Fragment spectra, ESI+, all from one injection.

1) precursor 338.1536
Large (over 10%): 80.9481	82.9451	113.1075 [C6H13N2+]	135.0033	146.0816 [C6H12NO3+]	150.0374 [C8H8NS+]	172.0972 [C8H14NO3+]	176.0663 [C11H12S+•]	189.1239 [C8H17N2O3+]	193.0803 [C10H13N2S+]	338.1536 [C16H24N3O3S+ precursor]. Small (up to 10%): 59.0474	70.0655	84.0810 [C5H10N+]	90.9768	123.0268 [C7H7S+]	150.0322	163.0780	164.9207	190.1276.
Interpretation: Ion C16H24N3O3S+, likely [M+H]+ of C16H23N3O3S; structure open. tR 0.4 min.

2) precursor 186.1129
Large (over 10%): 119.9754	128.9510	150.0916 [C9H12NO+ (2 H2O lost)]	163.9404	168.1021 [C9H14NO2+ (H2O lost)]	186.1129 [C9H16NO3+ precursor]. Small (up to 10%): 55.9349	72.0811 [C4H10N+]	84.0445 [C4H6NO+]	84.9599	88.9687	90.9477	95.0856 [C7H11+ (C2H5NO3 lost)]	98.0966 [C6H12N+ (C3H4O3 lost)]	105.9349	107.0857 [C8H11+ (CH5NO3 lost)]	108.0809 [C7H10N+ (C2H6O3 lost)]	109.0650 [C7H9O+ (C2H7NO2 lost)]	115.1231	116.9520	118.9675	123.0807 [C8H11O+ (CH5NO2 lost)]	123.9456	135.9460	150.0861	151.0757 [C9H11O2+ (H2O + NH3 lost)]	169.1055	181.9516.
Interpretation: Ion C9H16NO3+, likely [M+H]+ of C9H15NO3; structure open. tR 0.5 min.

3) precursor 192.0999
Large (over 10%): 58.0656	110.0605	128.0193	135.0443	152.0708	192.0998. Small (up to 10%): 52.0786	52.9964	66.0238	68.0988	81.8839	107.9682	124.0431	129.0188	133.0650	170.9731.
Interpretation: Tentative composition C9H15NNaO2+. This ion alone may not settle the call. tR 0.8 min.

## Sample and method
Organism or sample type: Homo sapiens
Instrument: Q Exactive
Material: serum
Data set: U19 T1000 Serum Untargeted Metabolomics
Tags: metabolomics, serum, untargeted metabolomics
